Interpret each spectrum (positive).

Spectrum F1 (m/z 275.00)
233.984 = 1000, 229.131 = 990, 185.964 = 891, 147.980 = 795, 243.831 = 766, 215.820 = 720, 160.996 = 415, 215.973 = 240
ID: Likely inorganic or metal-containing ion. A better scan would help confirm this. RT 5.3 min.

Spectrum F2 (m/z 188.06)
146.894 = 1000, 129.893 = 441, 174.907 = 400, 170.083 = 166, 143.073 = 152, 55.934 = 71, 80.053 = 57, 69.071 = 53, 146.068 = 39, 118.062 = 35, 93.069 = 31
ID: Likely inorganic or metal-containing ion. RT 5.3 min.

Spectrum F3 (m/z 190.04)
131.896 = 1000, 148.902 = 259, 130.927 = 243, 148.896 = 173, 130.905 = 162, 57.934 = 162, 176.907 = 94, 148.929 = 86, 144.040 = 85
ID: Likely inorganic or metal-containing ion. RT 5.3 min.

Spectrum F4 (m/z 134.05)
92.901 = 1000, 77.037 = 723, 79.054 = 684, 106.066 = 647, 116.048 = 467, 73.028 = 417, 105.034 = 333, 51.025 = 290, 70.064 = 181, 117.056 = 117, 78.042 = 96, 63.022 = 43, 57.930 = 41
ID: Likely inorganic or metal-containing ion. A better scan would help confirm this. RT 5.3 min.

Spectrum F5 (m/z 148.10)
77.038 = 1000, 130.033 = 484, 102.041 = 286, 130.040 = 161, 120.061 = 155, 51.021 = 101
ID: Likely inorganic or metal-containing ion. A better scan would help confirm this. RT 5.3 min.

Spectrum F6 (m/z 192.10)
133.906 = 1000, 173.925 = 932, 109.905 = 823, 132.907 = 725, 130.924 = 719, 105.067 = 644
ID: Likely inorganic or metal-containing ion. A better scan would help confirm this. RT 5.3 min.

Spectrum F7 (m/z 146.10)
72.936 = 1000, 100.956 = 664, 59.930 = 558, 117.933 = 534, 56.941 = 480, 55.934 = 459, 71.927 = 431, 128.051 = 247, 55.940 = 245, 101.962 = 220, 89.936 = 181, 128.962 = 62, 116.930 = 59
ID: Likely inorganic or metal-containing ion. RT 5.3 min.

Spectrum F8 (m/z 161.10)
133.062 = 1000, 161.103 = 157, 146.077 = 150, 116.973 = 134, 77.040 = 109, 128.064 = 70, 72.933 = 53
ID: Likely inorganic or metal-containing ion. A better scan would help confirm this. RT 5.3 min.

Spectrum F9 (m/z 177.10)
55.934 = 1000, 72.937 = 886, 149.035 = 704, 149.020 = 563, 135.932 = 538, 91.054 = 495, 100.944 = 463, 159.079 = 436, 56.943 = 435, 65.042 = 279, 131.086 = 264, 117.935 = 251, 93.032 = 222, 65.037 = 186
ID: Unassigned. RT 5.3 min.

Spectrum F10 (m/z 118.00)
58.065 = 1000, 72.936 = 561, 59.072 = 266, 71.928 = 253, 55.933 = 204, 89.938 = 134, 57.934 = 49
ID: Likely inorganic or metal-containing ion. RT 5.3 min.

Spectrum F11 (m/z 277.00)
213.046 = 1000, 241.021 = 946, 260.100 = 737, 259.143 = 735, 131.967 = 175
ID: Likely inorganic or metal-containing ion. A better scan would help confirm this. RT 5.3 min.

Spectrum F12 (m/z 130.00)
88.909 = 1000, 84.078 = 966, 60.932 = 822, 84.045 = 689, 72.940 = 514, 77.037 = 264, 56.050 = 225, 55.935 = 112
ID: Likely inorganic or metal-containing ion. A better scan would help confirm this. RT 5.3 min.

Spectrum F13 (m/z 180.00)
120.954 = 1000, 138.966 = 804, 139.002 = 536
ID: Likely inorganic or metal-containing ion. A better scan would help confirm this. RT 5.3 min.

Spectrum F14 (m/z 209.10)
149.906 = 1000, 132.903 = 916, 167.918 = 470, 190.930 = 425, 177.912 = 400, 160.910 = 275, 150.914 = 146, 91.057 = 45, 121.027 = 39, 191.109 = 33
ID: Likely inorganic or metal-containing ion. RT 5.3 min.

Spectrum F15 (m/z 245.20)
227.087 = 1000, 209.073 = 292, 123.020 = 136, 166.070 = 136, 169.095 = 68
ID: Likely inorganic or metal-containing ion. A better scan would help confirm this. RT 5.3 min.

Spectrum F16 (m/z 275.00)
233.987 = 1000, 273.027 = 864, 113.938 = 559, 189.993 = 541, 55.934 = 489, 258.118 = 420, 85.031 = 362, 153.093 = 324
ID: Likely inorganic or metal-containing ion. A better scan would help confirm this. RT 5.3 min.

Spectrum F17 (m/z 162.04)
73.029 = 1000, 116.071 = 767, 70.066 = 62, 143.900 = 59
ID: Low-mass fragments fit 73.029 C3H5O2+. RT 5.3 min.

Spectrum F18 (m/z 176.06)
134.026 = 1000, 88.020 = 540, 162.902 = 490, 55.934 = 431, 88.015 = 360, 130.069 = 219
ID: Likely inorganic or metal-containing ion. A better scan would help confirm this. RT 5.3 min.

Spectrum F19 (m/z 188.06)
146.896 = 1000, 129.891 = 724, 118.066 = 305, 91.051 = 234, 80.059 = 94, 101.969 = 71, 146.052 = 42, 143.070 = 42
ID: Likely inorganic or metal-containing ion. RT 5.3 min.

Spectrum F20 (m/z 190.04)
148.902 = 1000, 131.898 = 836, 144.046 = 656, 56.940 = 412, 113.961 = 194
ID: Likely inorganic or metal-containing ion. A better scan would help confirm this. RT 5.3 min.

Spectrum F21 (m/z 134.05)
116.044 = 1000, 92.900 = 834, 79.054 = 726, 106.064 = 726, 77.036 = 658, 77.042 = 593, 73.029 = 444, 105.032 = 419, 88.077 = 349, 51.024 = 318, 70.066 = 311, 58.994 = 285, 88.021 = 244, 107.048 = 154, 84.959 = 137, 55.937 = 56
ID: Likely inorganic or metal-containing ion. A better scan would help confirm this. RT 5.3 min.

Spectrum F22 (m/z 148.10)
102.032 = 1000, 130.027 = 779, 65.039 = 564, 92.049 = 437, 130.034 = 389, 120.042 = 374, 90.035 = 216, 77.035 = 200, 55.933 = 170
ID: Likely inorganic or metal-containing ion. A better scan would help confirm this. RT 5.3 min.

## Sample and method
Species: Mus musculus
Instrument: ABI Sciex 5600 TripleTOF
Study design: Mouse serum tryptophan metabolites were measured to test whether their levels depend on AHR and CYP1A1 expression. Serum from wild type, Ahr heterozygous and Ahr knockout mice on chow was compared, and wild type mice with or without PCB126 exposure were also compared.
Material: serum
Genotype: Ahr knockout (Ahr-/-)
Treatment: none (chow diet)
This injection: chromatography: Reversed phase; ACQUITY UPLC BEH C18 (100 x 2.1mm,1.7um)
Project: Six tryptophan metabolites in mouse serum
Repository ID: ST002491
